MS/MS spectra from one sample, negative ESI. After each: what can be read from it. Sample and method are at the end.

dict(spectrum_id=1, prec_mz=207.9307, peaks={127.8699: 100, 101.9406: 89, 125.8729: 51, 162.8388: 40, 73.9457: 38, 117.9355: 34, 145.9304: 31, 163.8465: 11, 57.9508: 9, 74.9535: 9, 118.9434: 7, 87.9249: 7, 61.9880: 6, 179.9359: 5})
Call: Likely inorganic or metal-containing ion. Elutes at 4.1 min. Energy setting: 35.

dict(spectrum_id=2, prec_mz=145.0509, peaks={100.9333: 100, 87.0084: (72, "C3H3O3- (C3H6O lost)"), 83.0499: (28, "C5H7O- (CH2O3 lost)"), 57.0342: (15, "C3H5O- (C3H4O3 lost)"), 127.0396: (11, "C6H7O3- (H2O lost)"), 101.0604: (10, "C5H9O2- (CO2 lost)"), 99.9254: 10, 145.0501: (9, "C6H9O4- (precursor)"), 80.9954: 7, 81.0343: (5, "C5H5O- (CH2O2 + H2O lost)"), 59.0135: (5, "C2H3O2- (C4H6O2 lost)"), 116.9282: 4, 83.9304: 3, 99.0448: 3})
Call: Ion formula C6H9O4-; adduct and structure open. Elutes at 4.1 min. Energy setting: 35.

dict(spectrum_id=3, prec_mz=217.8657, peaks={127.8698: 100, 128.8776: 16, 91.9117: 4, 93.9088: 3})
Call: Likely inorganic or metal-containing ion. Elutes at 4.1 min. Energy setting: 35.

dict(spectrum_id=4, prec_mz=112.9858, peaks={68.9954: (100, "CF3- (CO2 lost)"), 69.0342: 3})
Call: Tentatively Trifluoroacetic acid, O=C(O)C(F)(F)F (C2HF3O2, [M-H]-). A better scan would help confirm this. Elutes at 4.1 min. Energy setting: 35.
Chance of each structure for C2HF3O2 [M-H]-: 0.54 Trifluoroacetic acid, O=C(O)C(F)(F)F; 0.10 2,2-difluoro-2-hydroxyacetyl fluoride, O=C(F)C(O)(F)F; 0.04 3,3,4-trifluorodioxetane, FC1OOC1(F)F; 0.32 none of these

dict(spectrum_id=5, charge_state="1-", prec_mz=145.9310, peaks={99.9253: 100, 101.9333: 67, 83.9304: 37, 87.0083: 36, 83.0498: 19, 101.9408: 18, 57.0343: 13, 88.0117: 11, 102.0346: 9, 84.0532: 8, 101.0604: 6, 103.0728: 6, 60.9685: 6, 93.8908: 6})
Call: Likely inorganic or metal-containing ion. Elutes at 4.1 min. Energy setting: 35.

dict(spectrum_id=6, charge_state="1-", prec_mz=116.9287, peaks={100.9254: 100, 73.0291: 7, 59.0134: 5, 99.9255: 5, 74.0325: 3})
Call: Likely inorganic or metal-containing ion. Elutes at 4.1 min. Energy setting: 35.

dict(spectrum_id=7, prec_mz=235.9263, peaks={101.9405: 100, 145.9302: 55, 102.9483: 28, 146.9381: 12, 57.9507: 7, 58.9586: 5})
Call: Likely inorganic or metal-containing ion. Elutes at 4.1 min. Energy setting: 35.

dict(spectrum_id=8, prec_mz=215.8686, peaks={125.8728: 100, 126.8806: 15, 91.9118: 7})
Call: Likely inorganic or metal-containing ion. Elutes at 4.1 min. Energy setting: 35.

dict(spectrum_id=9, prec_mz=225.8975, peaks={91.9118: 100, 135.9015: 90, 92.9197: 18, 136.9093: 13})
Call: Likely inorganic or metal-containing ion. Elutes at 4.1 min. Energy setting: 35.

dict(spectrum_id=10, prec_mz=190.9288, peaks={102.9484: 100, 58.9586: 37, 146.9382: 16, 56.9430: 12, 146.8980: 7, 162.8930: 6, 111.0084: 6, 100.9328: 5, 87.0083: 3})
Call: Likely inorganic or metal-containing ion. Elutes at 4.2 min. Energy setting: 35.

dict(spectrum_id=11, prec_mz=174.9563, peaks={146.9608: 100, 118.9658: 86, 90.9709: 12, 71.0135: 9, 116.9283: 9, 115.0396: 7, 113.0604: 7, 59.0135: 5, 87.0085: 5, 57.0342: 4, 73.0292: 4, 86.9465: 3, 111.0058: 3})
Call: Reads as calcium adduct ion (CaC3H3O6-). Elutes at 4.2 min. Energy setting: 35.

dict(spectrum_id=12, prec_mz=112.9858, peaks={68.9954: (100, "CF3- (CO2 lost)"), 112.9851: (3, "C2F3O2- (precursor)"), 69.0342: 3})
Call: C2F3O2-; most likely C2HF3O2 as [M-H]-. No structure assigned. Elutes at 4.2 min. Energy setting: 35.
Chance of each structure for C2HF3O2 [M-H]-: 0.52 Trifluoroacetic acid, O=C(O)C(F)(F)F; 0.48 none of these

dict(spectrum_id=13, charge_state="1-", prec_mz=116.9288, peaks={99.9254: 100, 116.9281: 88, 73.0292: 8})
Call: Likely inorganic or metal-containing ion. A better scan would help confirm this. Elutes at 4.2 min. Energy setting: 35.

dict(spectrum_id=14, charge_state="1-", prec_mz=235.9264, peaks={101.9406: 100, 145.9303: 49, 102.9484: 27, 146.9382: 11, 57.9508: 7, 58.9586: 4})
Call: Likely inorganic or metal-containing ion. Elutes at 4.2 min. Energy setting: 35.

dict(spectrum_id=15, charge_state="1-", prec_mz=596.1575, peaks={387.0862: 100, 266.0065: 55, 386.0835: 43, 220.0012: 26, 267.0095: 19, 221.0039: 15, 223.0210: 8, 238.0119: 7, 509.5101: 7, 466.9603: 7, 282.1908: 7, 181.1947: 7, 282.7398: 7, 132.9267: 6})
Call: Tentative formulas, best first: C25H30N3O12S-, score 0.13. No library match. Elutes at 4.2 min. Energy setting: 35.

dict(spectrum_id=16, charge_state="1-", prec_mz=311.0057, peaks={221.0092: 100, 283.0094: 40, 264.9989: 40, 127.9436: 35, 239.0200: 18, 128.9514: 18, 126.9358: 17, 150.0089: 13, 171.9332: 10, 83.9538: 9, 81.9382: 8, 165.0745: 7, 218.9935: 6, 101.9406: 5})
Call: Mass differences fit CO to 283.0094, CH2O2 to 264.9989. Formula: undetermined. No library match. Elutes at 4.2 min. Energy setting: 35.

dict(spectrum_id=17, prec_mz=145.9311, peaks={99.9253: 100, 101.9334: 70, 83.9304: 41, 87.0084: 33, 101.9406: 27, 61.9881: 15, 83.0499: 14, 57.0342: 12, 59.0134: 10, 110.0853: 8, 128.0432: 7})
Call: Likely inorganic or metal-containing ion. Elutes at 4.2 min. Energy setting: 35.

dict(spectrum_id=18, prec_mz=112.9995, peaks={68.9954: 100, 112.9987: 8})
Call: Ion formula C3HN2O3-; adduct and structure open. Some main peaks are unassigned, so the spectrum may be mixed. The spectrum may be mixed. Elutes at 4.2 min. Energy setting: 35.

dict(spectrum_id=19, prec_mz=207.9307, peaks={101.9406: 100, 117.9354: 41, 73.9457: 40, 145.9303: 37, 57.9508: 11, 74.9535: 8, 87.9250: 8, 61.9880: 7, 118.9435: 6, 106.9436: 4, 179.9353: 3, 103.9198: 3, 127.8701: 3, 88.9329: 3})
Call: Likely inorganic or metal-containing ion. Elutes at 4.2 min. Energy setting: 35.

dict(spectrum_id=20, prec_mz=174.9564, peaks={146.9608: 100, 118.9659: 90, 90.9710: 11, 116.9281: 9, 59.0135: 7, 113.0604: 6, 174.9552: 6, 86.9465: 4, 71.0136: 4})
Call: Reads as calcium adduct ion (CaC3H3O6-). Elutes at 4.2 min. Energy setting: 35.

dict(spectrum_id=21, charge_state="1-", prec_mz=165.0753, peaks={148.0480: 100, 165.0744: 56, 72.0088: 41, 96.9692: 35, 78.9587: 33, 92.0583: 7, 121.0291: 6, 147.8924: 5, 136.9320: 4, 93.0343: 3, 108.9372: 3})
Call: Mass differences fit NH3 to 148.0480. Formula: undetermined. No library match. Elutes at 4.2 min. Energy setting: 35.

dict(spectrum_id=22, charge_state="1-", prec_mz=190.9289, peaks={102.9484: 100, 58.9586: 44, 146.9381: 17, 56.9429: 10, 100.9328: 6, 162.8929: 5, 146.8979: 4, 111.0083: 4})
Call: Likely inorganic or metal-containing ion. Elutes at 4.2 min. Energy setting: 35.

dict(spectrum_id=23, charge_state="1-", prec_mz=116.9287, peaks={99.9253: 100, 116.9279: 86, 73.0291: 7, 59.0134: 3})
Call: Likely inorganic or metal-containing ion. A better scan would help confirm this. Elutes at 4.2 min. Energy setting: 35.

dict(spectrum_id=24, prec_mz=112.9858, peaks={68.9954: (100, "CF3- (CO2 lost)")})
Call: C2F3O2-; most likely C2HF3O2 as [M-H]-. No structure assigned. Class: Carboxylic acids and derivatives. Elutes at 4.2 min. Energy setting: 35.
Chance of each structure for C2HF3O2 [M-H]-: 0.52 Trifluoroacetic acid, O=C(O)C(F)(F)F; 0.48 none of these

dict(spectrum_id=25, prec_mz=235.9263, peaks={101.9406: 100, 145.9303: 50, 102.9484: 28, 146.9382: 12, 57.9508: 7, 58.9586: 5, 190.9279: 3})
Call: Likely inorganic or metal-containing ion. Elutes at 4.2 min. Energy setting: 35.

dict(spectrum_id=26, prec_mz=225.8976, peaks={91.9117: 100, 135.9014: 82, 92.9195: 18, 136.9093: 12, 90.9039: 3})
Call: Likely inorganic or metal-containing ion. Elutes at 4.3 min. Energy setting: 35.

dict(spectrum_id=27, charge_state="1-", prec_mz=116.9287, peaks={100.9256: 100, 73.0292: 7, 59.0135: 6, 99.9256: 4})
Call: Likely inorganic or metal-containing ion. Elutes at 4.3 min. Energy setting: 35.

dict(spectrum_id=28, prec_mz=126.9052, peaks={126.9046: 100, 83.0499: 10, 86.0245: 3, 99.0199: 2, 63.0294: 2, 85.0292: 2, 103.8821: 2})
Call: Formula: undetermined. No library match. The spectrum may be mixed. Elutes at 4.3 min. Energy setting: 35.

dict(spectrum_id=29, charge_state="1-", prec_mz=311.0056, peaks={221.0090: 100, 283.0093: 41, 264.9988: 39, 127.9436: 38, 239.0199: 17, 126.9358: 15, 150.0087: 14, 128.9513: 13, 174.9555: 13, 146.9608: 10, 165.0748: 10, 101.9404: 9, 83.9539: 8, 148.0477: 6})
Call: Mass differences fit CO to 283.0093, CH2O2 to 264.9988. Formula: undetermined. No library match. Elutes at 4.3 min. Energy setting: 35.

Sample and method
Source: Homo sapiens
Mass spectrometer: Thermo Orbitrap Fusion Lumos Tribrid
Clinical group: leukemia
Material: pre-infusion CD19 CAR-T cells
Method: reversed-phase negative mode
Sample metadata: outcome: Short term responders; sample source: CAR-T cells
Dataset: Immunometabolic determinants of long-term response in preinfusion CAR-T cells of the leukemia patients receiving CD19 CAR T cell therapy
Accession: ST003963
